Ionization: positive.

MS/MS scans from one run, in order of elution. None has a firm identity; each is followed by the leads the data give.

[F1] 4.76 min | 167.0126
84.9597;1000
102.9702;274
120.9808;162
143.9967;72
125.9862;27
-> Reads as inorganic or metal-containing ion.

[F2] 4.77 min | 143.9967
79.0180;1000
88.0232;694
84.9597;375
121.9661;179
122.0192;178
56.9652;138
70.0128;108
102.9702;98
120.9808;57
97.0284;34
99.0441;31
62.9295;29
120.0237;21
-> Reads as inorganic or metal-containing ion. This scan alone may not settle the call.

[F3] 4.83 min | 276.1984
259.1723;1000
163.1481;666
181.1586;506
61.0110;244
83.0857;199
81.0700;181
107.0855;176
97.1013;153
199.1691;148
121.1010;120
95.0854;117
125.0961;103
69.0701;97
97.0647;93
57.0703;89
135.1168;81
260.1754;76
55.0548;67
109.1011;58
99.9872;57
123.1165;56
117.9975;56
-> Losses from the precursor: NH3 to 259.1723. Formula candidates: C14H30NO2S+ 0.68. Top candidate: [M+H]+ of C14H29NO2S. Assuming C14H30NO2S+: peaks explained: 259.1723 C14H27O2S+, 199.1691 C12H23O2+, 181.1586 C12H21O+, 163.1481 C12H19+, 135.1168 C10H15+, 125.0961 C8H13O+, 123.1165 C9H15+, 121.1010 C9H13+, 109.1011 C8H13+, 107.0855 C8H11+, 97.1013 C7H13+, 97.0647 C6H9O+, 95.0854 C7H11+, 83.0857 C6H11+, 81.0700 C6H9+, 69.0701 C5H9+, 61.0110 C2H5S+, 57.0703 C4H9+, 55.0548 C4H7+. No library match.

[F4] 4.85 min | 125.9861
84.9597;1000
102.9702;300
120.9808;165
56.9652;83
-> Reads as calcium adduct ion (CaC3H4NO2+).

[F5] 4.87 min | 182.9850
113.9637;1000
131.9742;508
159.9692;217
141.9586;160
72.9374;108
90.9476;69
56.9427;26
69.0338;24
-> Reads as inorganic or metal-containing ion.

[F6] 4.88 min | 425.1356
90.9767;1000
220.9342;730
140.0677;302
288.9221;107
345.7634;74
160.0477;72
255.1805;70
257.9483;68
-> Composition C22H26KO6+; not identified further. This ion alone may not settle the call. Much of the strong signal is not assigned to this ion.

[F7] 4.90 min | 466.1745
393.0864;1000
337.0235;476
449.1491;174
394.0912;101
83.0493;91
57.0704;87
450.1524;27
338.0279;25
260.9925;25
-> Losses from the precursor: NH3 to 449.1491. Fragments with one fitting formula: 83.0493 C5H7O+, 57.0704 C4H9+. Formula candidates: C19H32NO10S+ 0.21. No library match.

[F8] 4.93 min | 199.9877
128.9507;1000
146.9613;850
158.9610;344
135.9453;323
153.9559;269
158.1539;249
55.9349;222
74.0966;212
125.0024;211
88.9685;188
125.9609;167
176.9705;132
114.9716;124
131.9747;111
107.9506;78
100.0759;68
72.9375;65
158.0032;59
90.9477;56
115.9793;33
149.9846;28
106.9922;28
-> Reads as inorganic or metal-containing ion.

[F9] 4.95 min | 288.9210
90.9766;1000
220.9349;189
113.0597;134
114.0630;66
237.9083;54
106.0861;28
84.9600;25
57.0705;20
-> Reads as inorganic or metal-containing ion.

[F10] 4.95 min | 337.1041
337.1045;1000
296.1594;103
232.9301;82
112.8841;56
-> Composition C18H18NaO5+; not identified further. This ion alone may not settle the call.

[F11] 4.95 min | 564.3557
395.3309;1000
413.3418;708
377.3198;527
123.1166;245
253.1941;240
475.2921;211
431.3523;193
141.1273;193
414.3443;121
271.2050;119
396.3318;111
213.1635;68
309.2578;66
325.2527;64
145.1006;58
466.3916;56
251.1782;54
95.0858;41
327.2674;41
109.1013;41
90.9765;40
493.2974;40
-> C28H54NO8S+; most likely C28H50O8S as [M+NH4]+. No structure assigned.

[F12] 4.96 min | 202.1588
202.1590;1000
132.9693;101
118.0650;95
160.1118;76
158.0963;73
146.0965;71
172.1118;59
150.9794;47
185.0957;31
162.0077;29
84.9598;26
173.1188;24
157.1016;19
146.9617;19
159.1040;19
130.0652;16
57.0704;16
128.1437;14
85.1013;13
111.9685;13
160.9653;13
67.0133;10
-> C14H20N+; most likely C14H19N as [M+H]+. No structure assigned.
Peaks:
- 57.0704 C4H9+
- 85.1013 C6H13+
- 118.0650 C8H8N+ (C6H12 lost)
- 130.0652 C9H8N+ (C5H12 lost)
- 146.0965 C10H12N+ (C4H8 lost)
- 157.1016 C12H13+ (C2H7N lost)
- 158.0963 C11H12N+ (C3H8 lost)
- 159.1040 C11H13N+•
- 160.1118 C11H14N+ (C3H6 lost)
- 172.1118 C12H14N+ (C2H6 lost)
- 202.1590 precursor
Ranked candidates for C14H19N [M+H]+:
- 2,3-dipropyl-1H-indole, CCCc1[nH]c2ccccc2c1CCC 0.10
- something else 0.90

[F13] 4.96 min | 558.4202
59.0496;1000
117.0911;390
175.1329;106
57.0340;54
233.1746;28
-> [M+NH4]+ of C27H56O10, probably PPG (9), CC(O)COC(C)COC(C)COC(C)COC(C)COC(C)COC(C)COC(C)COC(C)CO.
Peaks:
- 57.0340 C3H5O+
- 59.0496 C3H7O+
- 117.0911 C6H13O2+
- 175.1329 C9H19O3+
Ranked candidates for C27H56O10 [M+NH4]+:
- PPG (9), CC(O)COC(C)COC(C)COC(C)COC(C)COC(C)COC(C)COC(C)COC(C)CO 0.78
- something else 0.22

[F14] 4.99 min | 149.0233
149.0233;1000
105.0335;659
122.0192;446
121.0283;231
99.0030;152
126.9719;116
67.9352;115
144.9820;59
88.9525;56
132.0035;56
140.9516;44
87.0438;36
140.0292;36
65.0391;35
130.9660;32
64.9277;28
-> Composition C8H5O3+; not identified further. This scan alone may not settle the call.
Peaks:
- 65.0391 C5H5+ (C3O3 lost)
- 105.0335 C7H5O+ (CO2 lost)
- 121.0283 C7H5O2+ (CO lost)
- 149.0233 precursor

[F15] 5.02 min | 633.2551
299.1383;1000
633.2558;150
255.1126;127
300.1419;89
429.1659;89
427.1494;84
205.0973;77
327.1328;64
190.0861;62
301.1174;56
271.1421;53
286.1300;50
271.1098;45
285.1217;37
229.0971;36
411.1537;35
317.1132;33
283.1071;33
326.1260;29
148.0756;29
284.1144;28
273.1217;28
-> Ion formula probably C33H37N4O9+.
Peaks:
- 190.0861 C11H12NO2+
- 205.0973 C11H13N2O2+
- 255.1126 C15H15N2O2+
- 299.1383 C17H19N2O3+
- 301.1174 C16H17N2O4+
- 327.1328 C18H19N2O4+
- 427.1494 C22H23N2O7+
- 429.1659 C22H25N2O7+
- 633.2558 precursor

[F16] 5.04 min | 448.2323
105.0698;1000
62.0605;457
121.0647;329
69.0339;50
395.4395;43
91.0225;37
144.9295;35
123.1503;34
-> Formula candidates: C24H34NO7+ 0.76. Assuming C24H34NO7+: assigned ions: 121.0647 C8H9O+, 105.0698 C8H9+, 69.0339 C4H5O+. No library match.

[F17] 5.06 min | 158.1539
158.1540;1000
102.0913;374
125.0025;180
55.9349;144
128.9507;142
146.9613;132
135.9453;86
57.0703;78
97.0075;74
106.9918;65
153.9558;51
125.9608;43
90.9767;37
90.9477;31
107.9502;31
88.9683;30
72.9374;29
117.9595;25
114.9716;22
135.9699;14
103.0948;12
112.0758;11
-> C9H20NO+; most likely C9H19NO as [M+H]+. No structure assigned.

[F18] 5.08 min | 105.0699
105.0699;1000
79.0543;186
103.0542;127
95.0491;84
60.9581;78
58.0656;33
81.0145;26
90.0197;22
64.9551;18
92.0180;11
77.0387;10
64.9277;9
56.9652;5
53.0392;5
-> Composition C8H9+; not identified further. This scan alone may not settle the call.

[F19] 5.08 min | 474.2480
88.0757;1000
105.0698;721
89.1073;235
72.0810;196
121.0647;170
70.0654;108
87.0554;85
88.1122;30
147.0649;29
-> Fragments with one fitting formula: 121.0647 C8H9O+, 105.0698 C8H9+, 89.1073 C4H13N2+, 88.0757 C4H10NO+, 87.0554 C3H7N2O+, 72.0810 C4H10N+, 70.0654 C4H8N+. Formula: undetermined. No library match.

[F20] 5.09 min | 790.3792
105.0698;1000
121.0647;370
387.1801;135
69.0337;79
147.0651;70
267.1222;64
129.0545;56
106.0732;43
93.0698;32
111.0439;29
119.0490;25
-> C44H56NO12+; most likely C22H26O6 as [2M+NH4]+. No structure assigned. This ion alone may not settle the call.
Peaks:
- 69.0337 C4H5O+
- 105.0698 C8H9+
- 121.0647 C8H9O+
- 129.0545 C6H9O3+
- 147.0651 C6H11O4+
- 267.1222 C14H19O5+
- 387.1801 C22H27O6+

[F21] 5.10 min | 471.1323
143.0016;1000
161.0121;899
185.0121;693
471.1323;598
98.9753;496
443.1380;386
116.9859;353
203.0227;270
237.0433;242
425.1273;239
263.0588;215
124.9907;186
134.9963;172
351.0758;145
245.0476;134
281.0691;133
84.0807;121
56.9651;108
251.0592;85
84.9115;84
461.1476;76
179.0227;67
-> Losses from the precursor: CO to 443.1380, CH2O2 to 425.1273. Fragments with one fitting formula: 84.0807 C5H10N+. Formula: undetermined. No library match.

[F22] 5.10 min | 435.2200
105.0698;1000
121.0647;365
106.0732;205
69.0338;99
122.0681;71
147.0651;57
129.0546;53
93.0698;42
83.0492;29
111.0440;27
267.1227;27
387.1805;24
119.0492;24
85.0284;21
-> Fragments with one fitting formula: 129.0546 C6H9O3+, 121.0647 C8H9O+, 105.0698 C8H9+, 69.0338 C4H5O+. Formula: undetermined. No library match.
